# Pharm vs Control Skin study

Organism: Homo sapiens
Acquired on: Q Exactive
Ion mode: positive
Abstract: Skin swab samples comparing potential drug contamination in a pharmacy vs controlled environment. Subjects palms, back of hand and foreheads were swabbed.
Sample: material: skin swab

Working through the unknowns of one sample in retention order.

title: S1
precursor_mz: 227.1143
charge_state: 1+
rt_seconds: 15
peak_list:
  110.0714: 98  # C5H8N3+
  116.0708: 16  # C5H10NO2+
  149.0601: 17
  156.0771: 100  # C6H10N3O2+ loss of C3H5NO
  167.0705: 75
  177.0535: 20  # C8H7N3O2+•
  177.0683: 14
  195.0771: 13
  209.0901: 11
  209.1043: 17  # C9H13N4O2+ loss of H2O
Interpretation: [M+H]+ of C9H14N4O3; a weak lead is Alanylhistidine, CC(N)C(=O)NC(Cc1cnc[nH]1)C(=O)O or something close to it. Likely class: Carboxylic acids and derivatives. Confidence 0.70.
Ranked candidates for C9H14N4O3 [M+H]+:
Alanylhistidine, CC(N)C(=O)NC(Cc1cnc[nH]1)C(=O)O: 0.70
2,5-diamino-3-(1H-imidazol-5-yl)-4-oxohexanoic acid, CC(N)C(=O)C(c1cnc[nH]1)C(N)C(=O)O: 0.05
not listed: 0.25

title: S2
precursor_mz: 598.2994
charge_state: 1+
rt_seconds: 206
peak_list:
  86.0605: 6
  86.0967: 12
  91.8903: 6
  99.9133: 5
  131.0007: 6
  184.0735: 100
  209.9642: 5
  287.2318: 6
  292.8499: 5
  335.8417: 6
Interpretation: Fragments with one fitting formula: 86.0967 C5H12N+, 86.0605 C4H8NO+.

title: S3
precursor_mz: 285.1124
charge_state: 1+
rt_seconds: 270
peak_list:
  57.0706: 3
  85.0648: 3
  95.0858: 5  # C7H11+
  109.1012: 3
  123.0808: 3
  135.0442: 100  # C8H7O2+
  137.0965: 4  # C9H13O+
  240.2321: 16
  249.1850: 10
  267.1962: 15
Interpretation: C17H17O4+; most likely C17H16O4 as [M+H]+. No structure assigned. Confidence 0.73.

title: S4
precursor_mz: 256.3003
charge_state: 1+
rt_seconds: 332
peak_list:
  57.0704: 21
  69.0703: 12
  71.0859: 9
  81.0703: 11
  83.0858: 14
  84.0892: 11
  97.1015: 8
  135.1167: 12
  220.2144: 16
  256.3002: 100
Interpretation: Ion formula C17H38N+; adduct and structure open.

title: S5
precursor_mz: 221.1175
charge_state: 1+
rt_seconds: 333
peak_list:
  66.0415: 5
  91.8896: 14
  91.8945: 7
  105.0336: 100  # C7H5O+
  108.1073: 6
  157.1035: 7
  163.0755: 34  # C10H11O2+ loss of C3H6O
  163.1118: 8  # C11H15O+ loss of C2H2O2
Interpretation: C13H17O3+; most likely C13H16O3 as [M+H]+. No structure assigned. Confidence 0.82.
